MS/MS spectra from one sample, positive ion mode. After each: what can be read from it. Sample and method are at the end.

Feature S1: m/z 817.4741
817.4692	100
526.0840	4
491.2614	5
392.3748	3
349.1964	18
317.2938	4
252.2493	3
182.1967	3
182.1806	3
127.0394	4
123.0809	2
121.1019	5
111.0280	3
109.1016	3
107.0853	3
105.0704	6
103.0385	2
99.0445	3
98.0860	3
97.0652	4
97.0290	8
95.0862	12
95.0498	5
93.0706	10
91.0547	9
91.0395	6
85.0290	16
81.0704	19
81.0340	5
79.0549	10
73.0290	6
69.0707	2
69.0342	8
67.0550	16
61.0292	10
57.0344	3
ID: By mass alone: 127.0394 C6H7O3+, 123.0809 C8H11O+, 109.1016 C8H13+, 107.0853 C8H11+, 105.0704 C8H9+, 99.0445 C5H7O2+, 97.0652 C6H9O+, 97.0290 C5H5O2+, 95.0498 C6H7O+, 91.0547 C7H7+, 91.0395 C3H7O3+, 85.0290 C4H5O2+, 81.0704 C6H9+, 81.0340 C5H5O+, 73.0290 C3H5O2+. Often a marker: 91.0547 (benzyl or tropylium); isomers are possible. Collision energy 27.5.

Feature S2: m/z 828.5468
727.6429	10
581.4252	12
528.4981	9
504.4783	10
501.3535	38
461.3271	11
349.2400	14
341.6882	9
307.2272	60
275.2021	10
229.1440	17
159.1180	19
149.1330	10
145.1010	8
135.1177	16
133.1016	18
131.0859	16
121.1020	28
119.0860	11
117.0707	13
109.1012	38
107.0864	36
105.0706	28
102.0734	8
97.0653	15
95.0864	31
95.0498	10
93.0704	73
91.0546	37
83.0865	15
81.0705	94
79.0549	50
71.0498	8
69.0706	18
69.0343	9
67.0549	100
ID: By mass alone: 149.1330 C11H17+, 145.1010 C11H13+, 133.1016 C10H13+, 131.0859 C10H11+, 119.0860 C9H11+, 109.1012 C8H13+, 97.0653 C6H9O+, 93.0704 C7H9+, 91.0546 C7H7+, 81.0705 C6H9+. Often a marker: 91.0546 (benzyl or tropylium); isomers are possible. Collision energy 27.5.

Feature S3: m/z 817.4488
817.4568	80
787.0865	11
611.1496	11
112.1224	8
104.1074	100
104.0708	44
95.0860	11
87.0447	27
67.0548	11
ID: By mass alone: 104.1074 C5H14NO+, 104.0708 C4H10NO2+, 95.0860 C7H11+, 67.0548 C5H7+. Often a marker: 104.1074 (choline); isomers are possible. Collision energy 27.5.

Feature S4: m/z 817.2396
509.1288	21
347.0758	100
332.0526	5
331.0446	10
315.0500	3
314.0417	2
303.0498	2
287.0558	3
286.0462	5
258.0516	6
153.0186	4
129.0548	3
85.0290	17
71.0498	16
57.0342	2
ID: Tentatively Syringetin 3-rutinoside-7-glucoside, COc1cc(-c2oc3cc(OC4OC(CO)C(O)C(O)C4O)cc(O)c3c(=O)c2OC2OC(COC3OC(C)C(O)C(O)C3O)C(O)C(O)C2O)cc(OC)c1O or a related isomer (C35H44O22, [M+H]+). Likely class: Flavonoids. Collision energy 27.5.
Annotated peaks: 71.0498 C4H7O+; 85.0290 C4H5O2+; 331.0446 C16H11O8+; 347.0758 C17H15O8+; 509.1288 C23H25O13+

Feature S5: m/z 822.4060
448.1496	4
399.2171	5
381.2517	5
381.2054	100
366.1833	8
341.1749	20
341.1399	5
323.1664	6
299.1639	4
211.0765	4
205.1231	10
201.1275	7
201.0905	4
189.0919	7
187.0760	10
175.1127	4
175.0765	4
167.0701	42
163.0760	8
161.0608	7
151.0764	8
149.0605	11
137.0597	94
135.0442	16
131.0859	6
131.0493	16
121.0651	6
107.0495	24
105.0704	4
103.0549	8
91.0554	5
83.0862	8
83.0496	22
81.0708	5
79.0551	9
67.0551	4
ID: By mass alone: 131.0859 C10H11+, 121.0651 C8H9O+, 107.0495 C7H7O+, 103.0549 C8H7+, 83.0496 C5H7O+. Collision energy 27.5.

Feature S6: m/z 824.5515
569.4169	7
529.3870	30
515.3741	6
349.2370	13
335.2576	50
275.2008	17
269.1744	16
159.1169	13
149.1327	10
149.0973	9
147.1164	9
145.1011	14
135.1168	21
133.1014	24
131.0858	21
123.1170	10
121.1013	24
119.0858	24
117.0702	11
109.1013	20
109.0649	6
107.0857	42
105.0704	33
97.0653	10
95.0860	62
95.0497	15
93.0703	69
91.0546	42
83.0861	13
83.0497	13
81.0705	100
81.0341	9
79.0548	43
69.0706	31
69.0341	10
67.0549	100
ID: By mass alone: 159.1169 C12H15+, 149.1327 C11H17+, 145.1011 C11H13+, 135.1168 C10H15+, 133.1014 C10H13+, 131.0858 C10H11+, 123.1170 C9H15+, 121.1013 C9H13+, 119.0858 C9H11+, 117.0702 C9H9+, 109.1013 C8H13+, 109.0649 C7H9O+, 107.0857 C8H11+, 105.0704 C8H9+, 97.0653 C6H9O+, 95.0860 C7H11+, 95.0497 C6H7O+, 93.0703 C7H9+, 91.0546 C7H7+, 83.0861 C6H11+, 83.0497 C5H7O+, 81.0705 C6H9+, 81.0341 C5H5O+, 79.0548 C6H7+. Often a marker: 91.0546 (benzyl or tropylium); isomers are possible. Collision energy 27.5.

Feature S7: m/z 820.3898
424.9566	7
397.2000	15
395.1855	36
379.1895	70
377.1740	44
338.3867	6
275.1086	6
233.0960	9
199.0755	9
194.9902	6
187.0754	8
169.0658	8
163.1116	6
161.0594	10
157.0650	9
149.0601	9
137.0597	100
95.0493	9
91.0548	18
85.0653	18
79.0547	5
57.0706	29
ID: By mass alone: 163.1116 C11H15O+, 95.0493 C6H7O+, 91.0548 C7H7+, 85.0653 C5H9O+, 79.0547 C6H7+. Often a marker: 91.0548 (benzyl or tropylium); isomers are possible. Collision energy 27.5.

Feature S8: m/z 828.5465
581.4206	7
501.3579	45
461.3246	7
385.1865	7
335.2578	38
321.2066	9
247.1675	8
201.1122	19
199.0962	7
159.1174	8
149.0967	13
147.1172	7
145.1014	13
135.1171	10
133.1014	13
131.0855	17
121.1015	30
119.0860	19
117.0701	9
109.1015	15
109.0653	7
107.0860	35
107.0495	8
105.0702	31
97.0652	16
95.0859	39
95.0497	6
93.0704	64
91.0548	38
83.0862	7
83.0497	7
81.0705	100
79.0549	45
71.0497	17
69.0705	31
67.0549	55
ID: By mass alone: 159.1174 C12H15+, 149.0967 C10H13O+, 147.1172 C11H15+, 145.1014 C11H13+, 135.1171 C10H15+, 133.1014 C10H13+, 131.0855 C10H11+, 121.1015 C9H13+, 119.0860 C9H11+, 117.0701 C9H9+, 109.1015 C8H13+, 109.0653 C7H9O+, 107.0860 C8H11+, 107.0495 C7H7O+, 105.0702 C8H9+, 97.0652 C6H9O+, 95.0859 C7H11+, 95.0497 C6H7O+, 93.0704 C7H9+, 91.0548 C7H7+, 83.0497 C5H7O+, 81.0705 C6H9+, 71.0497 C4H7O+. Often a marker: 91.0548 (benzyl or tropylium); isomers are possible. Collision energy 27.5.

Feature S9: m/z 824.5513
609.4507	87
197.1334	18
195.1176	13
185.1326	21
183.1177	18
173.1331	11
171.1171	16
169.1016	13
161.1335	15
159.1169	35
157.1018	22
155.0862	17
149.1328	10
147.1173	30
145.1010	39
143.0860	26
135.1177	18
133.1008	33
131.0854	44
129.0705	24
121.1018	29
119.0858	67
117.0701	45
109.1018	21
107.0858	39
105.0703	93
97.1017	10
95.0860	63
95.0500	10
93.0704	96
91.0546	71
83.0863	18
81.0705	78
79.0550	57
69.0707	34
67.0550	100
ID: Best ion formula, uncertain: C45H78NO12+. Collision energy 27.5.
Annotated peaks: 67.0550 C5H7+; 69.0707 C5H9+; 79.0550 C6H7+; 81.0705 C6H9+; 83.0863 C6H11+; 91.0546 C7H7+; 93.0704 C7H9+; 95.0500 C6H7O+; 95.0860 C7H11+; 97.1017 C7H13+; 105.0703 C8H9+; 107.0858 C8H11+; 109.1018 C8H13+; 117.0701 C9H9+; 119.0858 C9H11+; 121.1018 C9H13+; 129.0705 C10H9+; 131.0854 C10H11+; 133.1008 C10H13+; 135.1177 C10H15+; 143.0860 C11H11+; 145.1010 C11H13+; 147.1173 C11H15+; 149.1328 C11H17+; 155.0862 C12H11+; 157.1018 C12H13+; 159.1169 C12H15+; 161.1335 C12H17+; 169.1016 C13H13+; 171.1171 C13H15+; 173.1331 C13H17+; 183.1177 C14H15+; 185.1326 C14H17+; 195.1176 C15H15+; 197.1334 C15H17+

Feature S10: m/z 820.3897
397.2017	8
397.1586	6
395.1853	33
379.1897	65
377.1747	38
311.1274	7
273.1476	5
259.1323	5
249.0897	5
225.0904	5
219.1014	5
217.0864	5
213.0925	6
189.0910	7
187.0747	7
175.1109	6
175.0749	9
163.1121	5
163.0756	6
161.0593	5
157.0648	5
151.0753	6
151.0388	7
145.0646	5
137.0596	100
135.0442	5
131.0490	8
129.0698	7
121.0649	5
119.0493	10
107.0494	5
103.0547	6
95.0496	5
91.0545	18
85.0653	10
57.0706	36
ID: By mass alone: 151.0388 C8H7O3+, 129.0698 C10H9+, 121.0649 C8H9O+, 107.0494 C7H7O+, 103.0547 C8H7+, 91.0545 C7H7+, 85.0653 C5H9O+. Often a marker: 91.0545 (benzyl or tropylium); isomers are possible. Collision energy 27.5.

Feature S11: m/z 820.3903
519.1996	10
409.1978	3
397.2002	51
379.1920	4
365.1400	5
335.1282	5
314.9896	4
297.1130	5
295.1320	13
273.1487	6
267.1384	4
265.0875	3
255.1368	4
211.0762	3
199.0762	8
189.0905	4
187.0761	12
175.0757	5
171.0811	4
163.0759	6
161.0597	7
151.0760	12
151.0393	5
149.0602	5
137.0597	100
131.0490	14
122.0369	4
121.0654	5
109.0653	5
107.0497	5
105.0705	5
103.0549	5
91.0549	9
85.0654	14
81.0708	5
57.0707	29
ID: By mass alone: 151.0760 C9H11O2+, 109.0653 C7H9O+, 91.0549 C7H7+, 85.0654 C5H9O+. Collision energy 27.5.

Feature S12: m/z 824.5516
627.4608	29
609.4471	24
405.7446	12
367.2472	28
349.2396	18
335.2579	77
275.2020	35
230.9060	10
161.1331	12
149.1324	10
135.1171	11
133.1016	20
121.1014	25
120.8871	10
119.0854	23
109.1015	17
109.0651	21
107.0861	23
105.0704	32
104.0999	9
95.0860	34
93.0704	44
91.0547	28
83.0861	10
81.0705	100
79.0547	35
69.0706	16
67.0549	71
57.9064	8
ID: By mass alone: 161.1331 C12H17+, 149.1324 C11H17+, 135.1171 C10H15+, 133.1016 C10H13+, 121.1014 C9H13+, 119.0854 C9H11+, 109.1015 C8H13+, 109.0651 C7H9O+, 107.0861 C8H11+, 105.0704 C8H9+, 95.0860 C7H11+, 93.0704 C7H9+, 91.0547 C7H7+, 83.0861 C6H11+, 81.0705 C6H9+, 79.0547 C6H7+. Often a marker: 91.0547 (benzyl or tropylium); isomers are possible. Collision energy 27.5.

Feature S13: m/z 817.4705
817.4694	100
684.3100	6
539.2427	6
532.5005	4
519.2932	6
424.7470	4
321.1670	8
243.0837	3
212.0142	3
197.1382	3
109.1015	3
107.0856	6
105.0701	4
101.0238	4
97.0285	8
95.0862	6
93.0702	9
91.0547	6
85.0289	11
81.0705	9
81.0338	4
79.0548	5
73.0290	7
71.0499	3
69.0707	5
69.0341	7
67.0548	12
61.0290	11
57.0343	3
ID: By mass alone: 109.1015 C8H13+, 107.0856 C8H11+, 105.0701 C8H9+, 101.0238 C4H5O3+, 97.0285 C5H5O2+, 93.0702 C7H9+, 91.0547 C7H7+, 85.0289 C4H5O2+, 81.0338 C5H5O+, 79.0548 C6H7+, 73.0290 C3H5O2+, 67.0548 C5H7+. Often a marker: 91.0547 (benzyl or tropylium); isomers are possible. Collision energy 27.5.

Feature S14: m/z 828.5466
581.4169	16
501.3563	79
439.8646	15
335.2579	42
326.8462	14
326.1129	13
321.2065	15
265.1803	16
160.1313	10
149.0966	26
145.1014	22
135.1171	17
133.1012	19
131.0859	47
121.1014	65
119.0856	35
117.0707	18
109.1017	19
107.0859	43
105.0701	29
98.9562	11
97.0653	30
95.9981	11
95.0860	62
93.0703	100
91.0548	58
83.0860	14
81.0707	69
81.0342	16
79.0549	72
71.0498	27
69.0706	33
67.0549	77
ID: By mass alone: 149.0966 C10H13O+, 145.1014 C11H13+, 135.1171 C10H15+, 133.1012 C10H13+, 131.0859 C10H11+, 121.1014 C9H13+, 119.0856 C9H11+, 109.1017 C8H13+, 107.0859 C8H11+, 105.0701 C8H9+, 97.0653 C6H9O+, 95.0860 C7H11+, 93.0703 C7H9+, 91.0548 C7H7+, 83.0860 C6H11+. Often a marker: 91.0548 (benzyl or tropylium); isomers are possible. Collision energy 27.5.

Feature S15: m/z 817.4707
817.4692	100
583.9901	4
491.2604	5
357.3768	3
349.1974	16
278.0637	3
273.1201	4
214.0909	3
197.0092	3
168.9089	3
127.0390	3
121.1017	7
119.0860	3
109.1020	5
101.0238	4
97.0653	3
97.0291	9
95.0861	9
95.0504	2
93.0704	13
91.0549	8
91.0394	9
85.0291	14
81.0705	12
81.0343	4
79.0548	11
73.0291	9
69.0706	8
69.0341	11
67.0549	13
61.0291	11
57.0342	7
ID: By mass alone: 127.0390 C6H7O3+, 121.1017 C9H13+, 119.0860 C9H11+, 101.0238 C4H5O3+, 97.0653 C6H9O+, 95.0861 C7H11+, 93.0704 C7H9+, 91.0394 C3H7O3+, 79.0548 C6H7+. Collision energy 27.5.

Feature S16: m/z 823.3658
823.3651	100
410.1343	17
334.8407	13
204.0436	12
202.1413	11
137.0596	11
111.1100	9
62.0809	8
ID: Best ion formula, uncertain: C46H56NaO12+. Collision energy 27.5.

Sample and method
Source given for the study: Ginkgo biloba
Mass spectrometer: Q Exactive
Project: Reference metabolome of Ginkgo biloba, several tissues, redundant spectra removed
